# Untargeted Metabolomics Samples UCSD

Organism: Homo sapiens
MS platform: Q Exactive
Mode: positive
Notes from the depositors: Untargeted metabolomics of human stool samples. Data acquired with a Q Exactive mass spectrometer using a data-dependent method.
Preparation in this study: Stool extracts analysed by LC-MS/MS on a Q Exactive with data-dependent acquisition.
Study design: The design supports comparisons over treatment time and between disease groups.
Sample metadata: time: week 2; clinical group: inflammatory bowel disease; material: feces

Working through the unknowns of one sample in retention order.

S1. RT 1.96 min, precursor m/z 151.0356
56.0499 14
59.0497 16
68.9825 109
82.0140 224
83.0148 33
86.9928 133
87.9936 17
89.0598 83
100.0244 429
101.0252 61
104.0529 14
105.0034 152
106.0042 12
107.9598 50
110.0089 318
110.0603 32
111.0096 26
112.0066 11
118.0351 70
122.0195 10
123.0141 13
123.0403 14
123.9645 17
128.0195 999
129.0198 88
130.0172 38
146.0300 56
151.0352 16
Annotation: Probably not a sample metabolite as such: magnesium adduct ion, MgC5H7N2O2+. Confidence 0.79.

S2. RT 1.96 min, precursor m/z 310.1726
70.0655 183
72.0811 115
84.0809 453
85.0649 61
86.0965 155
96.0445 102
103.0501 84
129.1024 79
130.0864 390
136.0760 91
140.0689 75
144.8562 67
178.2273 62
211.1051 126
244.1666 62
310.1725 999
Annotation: C13H25N3NaO4+; most likely C13H25N3O4 as [M+Na]+. No structure assigned. This ion alone may not settle the call. Confidence 0.72.
Peaks:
  70.0655 C4H8N+
  72.0811 C4H10N+
  84.0809 C5H10N+
  85.0649 C5H9O+
  86.0965 C5H12N+
  96.0445 C5H6NO+
  103.0501 C3H7N2O2+
  129.1024 C6H13N2O+ loss of C7H12NNaO3
  130.0864 C6H12NO2+ loss of C7H13N2NaO2
  136.0760 C8H10NO+ loss of C5H15N2NaO3
  140.0689 C5H11NNaO2+ loss of C8H14N2O2
  211.1051 C8H16N2NaO3+ loss of C5H9NO
  244.1666 C11H22N3O3+ loss of C2H3NaO
  310.1725 precursor

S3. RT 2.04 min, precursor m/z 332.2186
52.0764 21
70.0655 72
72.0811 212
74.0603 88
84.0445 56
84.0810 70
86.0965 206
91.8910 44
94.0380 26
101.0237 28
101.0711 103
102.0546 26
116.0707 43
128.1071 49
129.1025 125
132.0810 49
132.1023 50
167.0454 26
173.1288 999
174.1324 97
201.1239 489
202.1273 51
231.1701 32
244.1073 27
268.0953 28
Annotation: C15H30N3O5+; most likely C15H29N3O5 as [M+H]+. No structure assigned. Confidence 0.95.
Peaks:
  70.0655 C4H8N+
  72.0811 C4H10N+
  74.0603 C3H8NO+
  84.0445 C4H6NO+
  84.0810 C5H10N+
  86.0965 C5H12N+
  101.0711 C4H9N2O+
  116.0707 C5H10NO2+
  128.1071 C7H14NO+
  129.1025 C6H13N2O+
  132.0810 C9H10N+
  132.1023 C6H14NO2+
  173.1288 C8H17N2O2+ loss of C7H13NO3
  201.1239 C9H17N2O3+ loss of C6H13NO2
Chance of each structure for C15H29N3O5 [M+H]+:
  0.20 Thr-Val-Leu, CC(C)CC(NC(=O)C(NC(=O)C(N)C(C)O)C(C)C)C(=O)O
  0.14 Thr-Val-Ile, CCC(C)C(NC(=O)C(NC(=O)C(N)C(C)O)C(C)C)C(=O)O
  0.66 not listed

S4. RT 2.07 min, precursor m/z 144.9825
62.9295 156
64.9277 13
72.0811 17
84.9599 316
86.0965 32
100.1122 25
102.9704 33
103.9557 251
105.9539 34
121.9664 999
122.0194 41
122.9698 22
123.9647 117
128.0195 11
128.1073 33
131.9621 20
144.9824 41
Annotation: Reads as inorganic or metal-containing ion. Confidence 0.80.

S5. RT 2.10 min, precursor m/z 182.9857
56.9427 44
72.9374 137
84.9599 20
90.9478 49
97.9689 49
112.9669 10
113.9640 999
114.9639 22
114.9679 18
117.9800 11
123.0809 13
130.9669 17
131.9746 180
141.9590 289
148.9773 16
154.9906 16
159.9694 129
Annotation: Reads as inorganic or metal-containing ion. Confidence 0.80.

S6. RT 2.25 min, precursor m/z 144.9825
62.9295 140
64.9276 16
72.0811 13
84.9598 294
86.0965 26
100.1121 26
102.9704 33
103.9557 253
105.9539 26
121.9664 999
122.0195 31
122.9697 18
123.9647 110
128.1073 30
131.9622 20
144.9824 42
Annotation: Reads as inorganic or metal-containing ion. Confidence 0.80.

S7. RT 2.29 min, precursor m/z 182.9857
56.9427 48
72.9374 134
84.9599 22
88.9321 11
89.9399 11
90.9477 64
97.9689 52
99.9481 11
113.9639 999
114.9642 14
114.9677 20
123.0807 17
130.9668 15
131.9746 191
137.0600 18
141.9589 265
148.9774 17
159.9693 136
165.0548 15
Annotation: Reads as inorganic or metal-containing ion. Confidence 0.80.

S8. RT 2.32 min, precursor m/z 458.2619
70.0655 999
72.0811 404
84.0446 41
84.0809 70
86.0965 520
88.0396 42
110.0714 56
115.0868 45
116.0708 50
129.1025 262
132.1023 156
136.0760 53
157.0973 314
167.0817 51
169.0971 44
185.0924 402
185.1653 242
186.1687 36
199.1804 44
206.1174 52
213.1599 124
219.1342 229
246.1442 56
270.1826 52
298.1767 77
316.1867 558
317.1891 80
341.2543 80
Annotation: Tentative composition C20H36N5O7+. Confidence 0.55.
Peaks:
  70.0655 C4H8N+
  72.0811 C4H10N+
  84.0446 C4H6NO+
  84.0809 C5H10N+
  86.0965 C5H12N+
  88.0396 C3H6NO2+
  110.0714 C5H8N3+
  115.0868 C5H11N2O+
  116.0708 C5H10NO2+
  129.1025 C6H13N2O+
  132.1023 C6H14NO2+
  136.0760 C8H10NO+
  157.0973 C7H13N2O2+
  167.0817 C8H11N2O2+
  169.0971 C8H13N2O2+
  185.0924 C8H13N2O3+
  185.1653 C10H21N2O+
  199.1804 C11H23N2O+
  206.1174 C12H16NO2+
  213.1599 C11H21N2O2+
  219.1342 C9H19N2O4+
  270.1826 C13H24N3O3+ loss of C7H12N2O4
  298.1767 C14H24N3O4+ loss of C6H12N2O3
  316.1867 C14H26N3O5+ loss of C6H10N2O2
  341.2543 C17H33N4O3+ loss of C3H3NO4

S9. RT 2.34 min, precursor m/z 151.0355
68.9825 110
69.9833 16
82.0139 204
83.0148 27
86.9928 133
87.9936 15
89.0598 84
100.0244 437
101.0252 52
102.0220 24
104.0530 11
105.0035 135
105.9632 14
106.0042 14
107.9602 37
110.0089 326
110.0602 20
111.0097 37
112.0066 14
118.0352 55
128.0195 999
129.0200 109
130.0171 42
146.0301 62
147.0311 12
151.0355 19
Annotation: Probably not a sample metabolite as such: magnesium adduct ion, MgC5H7N2O2+. Confidence 0.79.

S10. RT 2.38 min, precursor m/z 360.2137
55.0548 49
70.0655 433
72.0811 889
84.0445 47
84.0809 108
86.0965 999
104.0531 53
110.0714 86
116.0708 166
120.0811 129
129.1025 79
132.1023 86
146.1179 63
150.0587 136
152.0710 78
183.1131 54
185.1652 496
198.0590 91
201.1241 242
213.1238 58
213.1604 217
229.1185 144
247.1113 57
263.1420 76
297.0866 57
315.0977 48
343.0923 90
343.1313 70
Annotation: C16H30N3O6+; most likely C16H29N3O6 as [M+H]+. No structure assigned. Confidence 0.93.
Peaks:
  55.0548 C4H7+
  70.0655 C4H8N+
  72.0811 C4H10N+
  84.0445 C4H6NO+
  84.0809 C5H10N+
  86.0965 C5H12N+
  110.0714 C5H8N3+
  116.0708 C5H10NO2+
  120.0811 C8H10N+
  129.1025 C6H13N2O+
  132.1023 C6H14NO2+
  146.1179 C7H16NO2+
  152.0710 C8H10NO2+
  183.1131 C9H15N2O2+ loss of C7H15NO4
  185.1652 C10H21N2O+ loss of C6H9NO5
  201.1241 C9H17N2O3+ loss of C7H13NO3
  213.1238 C10H17N2O3+ loss of C6H13NO3
  213.1604 C11H21N2O2+ loss of C5H9NO4
  229.1185 C10H17N2O4+ loss of C6H13NO2
Chance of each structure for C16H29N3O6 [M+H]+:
  0.07 Val-Glu-Ile, CCC(C)C(NC(=O)C(CCC(=O)O)NC(=O)C(N)C(C)C)C(=O)O
  0.03 Glu-Val-Ile, CCC(C)C(NC(=O)C(NC(=O)C(N)CCC(=O)O)C(C)C)C(=O)O
  0.90 not listed

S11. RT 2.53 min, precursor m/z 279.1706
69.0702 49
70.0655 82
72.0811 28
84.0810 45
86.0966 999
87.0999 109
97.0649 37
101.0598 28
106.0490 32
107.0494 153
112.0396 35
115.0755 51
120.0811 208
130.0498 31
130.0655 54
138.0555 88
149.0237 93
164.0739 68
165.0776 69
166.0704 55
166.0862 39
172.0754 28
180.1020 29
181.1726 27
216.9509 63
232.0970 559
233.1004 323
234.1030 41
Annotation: [M+H]+ of C15H22N2O3; a weak lead is H-Ile-Phe, CCC(C)C(N)C(=O)NC(Cc1ccccc1)C(=O)O or something close to it. Class: Carboxylic acids and derivatives. Confidence 0.58.
Peaks:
  69.0702 C5H9+
  70.0655 C4H8N+
  84.0810 C5H10N+ loss of C10H13NO3
  86.0966 C5H12N+ loss of C10H11NO3
  107.0494 C7H7O+ loss of C8H16N2O2
  115.0755 C6H11O2+ loss of C9H12N2O
  120.0811 C8H10N+ loss of C7H13NO3
  130.0655 C9H8N+ loss of C6H15NO3
  138.0555 C7H8NO2+ loss of C8H15NO
  149.0237 C8H5O3+ loss of C7H18N2
Chance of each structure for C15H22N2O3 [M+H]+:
  0.30 H-Leu-Phe-OH, CC(C)CC(N)C(=O)NC(Cc1ccccc1)C(=O)O
  0.06 H-Ile-Phe, CCC(C)C(N)C(=O)NC(Cc1ccccc1)C(=O)O
  0.64 not listed

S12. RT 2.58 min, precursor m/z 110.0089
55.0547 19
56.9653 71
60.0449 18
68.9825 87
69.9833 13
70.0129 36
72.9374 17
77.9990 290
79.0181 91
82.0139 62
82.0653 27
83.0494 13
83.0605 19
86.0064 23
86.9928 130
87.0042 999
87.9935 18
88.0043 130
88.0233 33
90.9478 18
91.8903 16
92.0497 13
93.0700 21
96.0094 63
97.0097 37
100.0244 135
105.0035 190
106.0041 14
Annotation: Probably not a sample metabolite as such: magnesium adduct ion, MgC3H4NO2+. Confidence 0.94.

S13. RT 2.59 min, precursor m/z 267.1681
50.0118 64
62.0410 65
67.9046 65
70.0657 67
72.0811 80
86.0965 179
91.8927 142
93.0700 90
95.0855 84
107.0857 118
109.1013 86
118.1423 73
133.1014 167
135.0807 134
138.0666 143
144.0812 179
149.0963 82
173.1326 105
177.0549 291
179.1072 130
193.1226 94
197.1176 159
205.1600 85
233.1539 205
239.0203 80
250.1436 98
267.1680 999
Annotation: C12H24N2NaO3+; most likely C12H24N2O3 as [M+Na]+. No structure assigned. Class: Carboxylic acids and derivatives. This ion alone may not settle the call. Confidence 0.93.
Peaks:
  70.0657 C4H8N+ loss of C8H16NNaO3
  72.0811 C4H10N+ loss of C8H14NNaO3
  86.0965 C5H12N+ loss of C7H12NNaO3
  93.0700 C7H9+ loss of C5H15N2NaO3
  95.0855 C7H11+ loss of C5H13N2NaO3
  107.0857 C8H11+ loss of C4H13N2NaO3
  109.1013 C8H13+ loss of C4H11N2NaO3
  133.1014 C10H13+ loss of C2H11N2NaO3
  135.0807 C9H11O+ loss of C3H13N2NaO2
  144.0812 C10H10N+ loss of C2H14NNaO3
  149.0963 C10H13O+ loss of C2H11N2NaO2
  179.1072 C11H15O2+ loss of CH9N2NaO
  193.1226 C12H17O2+ loss of H7N2NaO
  197.1176 C11H17O3+ loss of CH7N2Na
  267.1680 precursor

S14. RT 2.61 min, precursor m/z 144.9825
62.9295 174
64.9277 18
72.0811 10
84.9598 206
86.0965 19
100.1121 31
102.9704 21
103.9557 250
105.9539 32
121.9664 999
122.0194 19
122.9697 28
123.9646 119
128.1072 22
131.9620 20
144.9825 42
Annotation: Reads as inorganic or metal-containing ion. Confidence 0.80.

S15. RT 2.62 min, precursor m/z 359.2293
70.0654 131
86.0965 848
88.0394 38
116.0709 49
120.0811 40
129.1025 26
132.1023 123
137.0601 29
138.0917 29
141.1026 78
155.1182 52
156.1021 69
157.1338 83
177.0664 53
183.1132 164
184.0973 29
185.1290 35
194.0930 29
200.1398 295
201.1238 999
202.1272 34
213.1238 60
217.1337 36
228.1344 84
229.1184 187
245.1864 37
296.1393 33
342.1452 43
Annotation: [M+H]+ of C16H30N4O5; a weak lead is Asn-Ile-Leu, CCC(C)C(NC(=O)C(N)CC(N)=O)C(=O)NC(CC(C)C)C(=O)O or something close to it. Class: Polypeptides. Confidence 0.52.
Peaks:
  70.0654 C4H8N+
  86.0965 C5H12N+
  116.0709 C5H10NO2+
  120.0811 C8H10N+
  132.1023 C6H14NO2+
  141.1026 C7H13N2O+
  155.1182 C8H15N2O+
  156.1021 C8H14NO2+
  157.1338 C8H17N2O+
  177.0664 C9H9N2O2+ loss of C7H22N2O3
  183.1132 C9H15N2O2+ loss of C7H16N2O3
  200.1398 C9H18N3O2+ loss of C7H13NO3
  201.1238 C9H17N2O3+ loss of C7H14N2O2
  213.1238 C10H17N2O3+ loss of C6H14N2O2
  228.1344 C10H18N3O3+ loss of C6H13NO2
  229.1184 C10H17N2O4+ loss of C6H14N2O

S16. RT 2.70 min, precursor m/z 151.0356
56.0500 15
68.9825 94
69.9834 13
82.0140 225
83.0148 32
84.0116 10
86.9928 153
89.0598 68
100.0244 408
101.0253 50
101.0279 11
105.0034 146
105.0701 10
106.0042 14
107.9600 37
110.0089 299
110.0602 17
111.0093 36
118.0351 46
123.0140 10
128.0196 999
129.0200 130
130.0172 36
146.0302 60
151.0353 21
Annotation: Probably not a sample metabolite as such: magnesium adduct ion, MgC5H7N2O2+. Confidence 0.79.

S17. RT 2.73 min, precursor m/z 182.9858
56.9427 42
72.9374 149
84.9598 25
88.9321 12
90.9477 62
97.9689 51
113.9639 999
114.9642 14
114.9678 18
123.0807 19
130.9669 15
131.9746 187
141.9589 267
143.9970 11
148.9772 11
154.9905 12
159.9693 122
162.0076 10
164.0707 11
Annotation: Reads as inorganic or metal-containing ion. Confidence 0.80.

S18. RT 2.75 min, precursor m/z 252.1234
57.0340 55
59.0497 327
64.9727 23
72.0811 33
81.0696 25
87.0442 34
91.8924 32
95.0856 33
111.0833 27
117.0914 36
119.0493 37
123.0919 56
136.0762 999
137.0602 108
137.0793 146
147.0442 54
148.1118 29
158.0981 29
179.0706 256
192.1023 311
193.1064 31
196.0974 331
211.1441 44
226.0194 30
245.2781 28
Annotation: Likely methyl 3-(4-hydroxyphenyl)-2-(propanoylamino)propanoate, CCC(=O)NC(Cc1ccc(O)cc1)C(=O)OC (C13H17NO4, [M+H]+). Class: Carboxylic acids and derivatives. Confidence 0.72.
Peaks:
  57.0340 C3H5O+ loss of C10H13NO3
  59.0497 C3H7O+ loss of C10H11NO3
  136.0762 C8H10NO+ tyrosine immonium
  137.0602 C8H9O2+ loss of C5H9NO2
  147.0442 C9H7O2+ loss of C4H11NO2
  179.0706 C10H11O3+ loss of C3H7NO
  192.1023 C11H14NO2+ loss of C2H4O2
  196.0974 C10H14NO3+ loss of C3H4O
Chance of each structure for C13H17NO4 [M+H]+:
  0.72 methyl 3-(4-hydroxyphenyl)-2-(propanoylamino)propanoate, CCC(=O)NC(Cc1ccc(O)cc1)C(=O)OC
  0.28 not listed

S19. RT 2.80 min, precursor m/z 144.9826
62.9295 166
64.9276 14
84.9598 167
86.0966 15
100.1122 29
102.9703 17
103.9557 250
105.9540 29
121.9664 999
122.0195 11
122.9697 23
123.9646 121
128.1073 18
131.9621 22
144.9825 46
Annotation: Reads as inorganic or metal-containing ion. Confidence 0.80.
